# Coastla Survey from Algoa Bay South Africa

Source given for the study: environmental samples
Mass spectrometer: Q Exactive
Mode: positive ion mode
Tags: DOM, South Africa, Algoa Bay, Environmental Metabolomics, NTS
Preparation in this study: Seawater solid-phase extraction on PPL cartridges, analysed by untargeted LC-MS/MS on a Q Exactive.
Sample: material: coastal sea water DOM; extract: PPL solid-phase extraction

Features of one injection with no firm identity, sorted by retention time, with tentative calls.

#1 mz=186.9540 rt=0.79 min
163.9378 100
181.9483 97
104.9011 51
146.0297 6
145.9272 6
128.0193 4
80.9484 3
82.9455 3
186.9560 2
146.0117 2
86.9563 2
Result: Likely inorganic or metal-containing ion.

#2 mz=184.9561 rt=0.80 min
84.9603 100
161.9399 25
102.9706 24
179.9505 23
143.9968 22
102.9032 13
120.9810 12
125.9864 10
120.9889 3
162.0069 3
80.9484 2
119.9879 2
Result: Likely inorganic or metal-containing ion.

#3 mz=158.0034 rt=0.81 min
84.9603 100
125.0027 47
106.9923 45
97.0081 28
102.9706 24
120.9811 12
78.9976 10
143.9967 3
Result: Reads as calcium adduct ion (CaC6H4N3+).

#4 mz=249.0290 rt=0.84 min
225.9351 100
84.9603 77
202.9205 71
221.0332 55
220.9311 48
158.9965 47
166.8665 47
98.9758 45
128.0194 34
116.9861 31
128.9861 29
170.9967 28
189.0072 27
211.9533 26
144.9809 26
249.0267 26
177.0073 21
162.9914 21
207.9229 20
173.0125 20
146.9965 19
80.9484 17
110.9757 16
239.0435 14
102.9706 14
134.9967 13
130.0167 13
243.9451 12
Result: Reads as calcium adduct ion (CaC7H13O7+). A better scan would help confirm this.

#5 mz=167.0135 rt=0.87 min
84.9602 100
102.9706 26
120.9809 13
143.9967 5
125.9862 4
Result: Likely inorganic or metal-containing ion.

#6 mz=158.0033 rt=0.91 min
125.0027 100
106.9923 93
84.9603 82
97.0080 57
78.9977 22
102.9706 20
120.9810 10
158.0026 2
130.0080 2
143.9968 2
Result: Reads as calcium adduct ion (CaC6H4N3+).

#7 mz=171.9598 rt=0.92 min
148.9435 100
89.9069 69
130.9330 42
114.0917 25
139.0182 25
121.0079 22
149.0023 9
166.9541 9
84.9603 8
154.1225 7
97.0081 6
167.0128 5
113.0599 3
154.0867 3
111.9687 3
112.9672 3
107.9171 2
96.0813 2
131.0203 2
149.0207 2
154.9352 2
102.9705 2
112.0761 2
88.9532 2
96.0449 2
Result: Likely inorganic or metal-containing ion.

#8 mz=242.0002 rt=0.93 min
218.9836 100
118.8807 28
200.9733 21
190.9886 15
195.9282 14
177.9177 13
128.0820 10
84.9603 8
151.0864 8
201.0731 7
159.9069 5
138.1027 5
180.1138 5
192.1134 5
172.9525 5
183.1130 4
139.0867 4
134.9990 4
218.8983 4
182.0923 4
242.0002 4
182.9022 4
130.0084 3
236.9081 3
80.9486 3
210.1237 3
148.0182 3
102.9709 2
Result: Likely inorganic or metal-containing ion.

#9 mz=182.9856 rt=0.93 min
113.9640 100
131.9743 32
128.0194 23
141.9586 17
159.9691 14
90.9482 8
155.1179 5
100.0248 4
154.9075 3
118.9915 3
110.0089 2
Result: Likely inorganic or metal-containing ion. A better scan would help confirm this.

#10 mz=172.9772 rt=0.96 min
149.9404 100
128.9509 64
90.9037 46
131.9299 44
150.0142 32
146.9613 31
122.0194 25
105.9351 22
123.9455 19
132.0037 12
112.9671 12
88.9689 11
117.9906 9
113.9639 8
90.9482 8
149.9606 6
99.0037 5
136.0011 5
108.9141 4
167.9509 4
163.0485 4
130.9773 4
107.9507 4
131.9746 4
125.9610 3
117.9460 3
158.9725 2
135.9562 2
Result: Likely inorganic or metal-containing ion.

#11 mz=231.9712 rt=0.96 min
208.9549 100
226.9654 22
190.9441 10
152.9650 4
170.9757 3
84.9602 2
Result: Likely inorganic or metal-containing ion.

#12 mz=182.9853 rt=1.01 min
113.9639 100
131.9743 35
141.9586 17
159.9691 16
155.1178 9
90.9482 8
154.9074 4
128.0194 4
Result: Likely inorganic or metal-containing ion.

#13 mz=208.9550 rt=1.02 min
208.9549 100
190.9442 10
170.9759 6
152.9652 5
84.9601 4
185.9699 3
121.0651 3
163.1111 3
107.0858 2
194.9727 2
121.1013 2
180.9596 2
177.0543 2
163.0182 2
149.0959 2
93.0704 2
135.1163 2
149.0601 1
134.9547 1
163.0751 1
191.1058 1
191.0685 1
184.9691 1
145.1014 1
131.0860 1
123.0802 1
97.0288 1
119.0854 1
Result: Likely inorganic or metal-containing ion. A better scan would help confirm this.

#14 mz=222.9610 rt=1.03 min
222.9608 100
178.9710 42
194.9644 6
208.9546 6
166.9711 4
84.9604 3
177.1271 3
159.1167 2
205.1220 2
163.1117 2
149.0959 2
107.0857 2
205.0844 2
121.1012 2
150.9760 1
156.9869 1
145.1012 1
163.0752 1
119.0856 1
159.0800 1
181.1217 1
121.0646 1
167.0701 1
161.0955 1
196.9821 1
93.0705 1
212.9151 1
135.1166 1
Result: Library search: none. Formula: undetermined. Neutral losses: CO2 to 178.9710.

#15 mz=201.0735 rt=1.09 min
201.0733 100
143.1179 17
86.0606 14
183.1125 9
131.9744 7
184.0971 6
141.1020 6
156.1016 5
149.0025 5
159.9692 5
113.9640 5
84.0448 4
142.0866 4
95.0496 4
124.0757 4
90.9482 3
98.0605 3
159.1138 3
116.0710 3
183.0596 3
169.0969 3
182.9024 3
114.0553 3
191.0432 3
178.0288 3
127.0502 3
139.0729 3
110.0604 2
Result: Ion formula probably C7H14NaO5+. A better scan would help confirm this.

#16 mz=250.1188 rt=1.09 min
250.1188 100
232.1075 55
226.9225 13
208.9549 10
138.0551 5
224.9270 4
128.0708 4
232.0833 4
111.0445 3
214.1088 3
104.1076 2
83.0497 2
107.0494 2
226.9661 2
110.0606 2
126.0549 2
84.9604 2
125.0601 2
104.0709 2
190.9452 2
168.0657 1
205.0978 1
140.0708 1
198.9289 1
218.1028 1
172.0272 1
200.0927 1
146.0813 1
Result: Ion formula probably C12H16N3O3+.
Fragment ions: 111.0445 = C6H7O2+; 128.0708 = C6H10NO2+; 138.0551 = C7H8NO2+; 232.1075 = C12H14N3O2+ (H2O lost); 250.1188 = C12H16N3O3+ (precursor)

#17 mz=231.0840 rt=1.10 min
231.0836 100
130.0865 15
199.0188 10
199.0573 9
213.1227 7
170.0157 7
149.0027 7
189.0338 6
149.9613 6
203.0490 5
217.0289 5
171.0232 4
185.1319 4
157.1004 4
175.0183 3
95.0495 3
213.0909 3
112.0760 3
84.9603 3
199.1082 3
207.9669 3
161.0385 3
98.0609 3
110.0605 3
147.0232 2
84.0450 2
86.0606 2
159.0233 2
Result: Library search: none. Formula: undetermined. Neutral losses: CH4O to 199.0573. Low-mass fragments fit 112.0760 C6H10NO+, 110.0605 C6H8NO+, 95.0495 C6H7O+.

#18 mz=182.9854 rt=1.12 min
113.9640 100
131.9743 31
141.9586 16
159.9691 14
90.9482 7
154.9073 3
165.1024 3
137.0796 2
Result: Likely inorganic or metal-containing ion.

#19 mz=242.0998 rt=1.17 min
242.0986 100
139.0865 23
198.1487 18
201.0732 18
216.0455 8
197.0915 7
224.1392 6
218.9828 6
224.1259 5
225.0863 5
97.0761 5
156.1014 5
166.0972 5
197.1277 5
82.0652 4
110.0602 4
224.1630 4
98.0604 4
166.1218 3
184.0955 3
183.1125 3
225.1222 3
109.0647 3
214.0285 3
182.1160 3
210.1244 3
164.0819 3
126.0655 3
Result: Ion formula probably C9H17NNaO5+. A better scan would help confirm this.
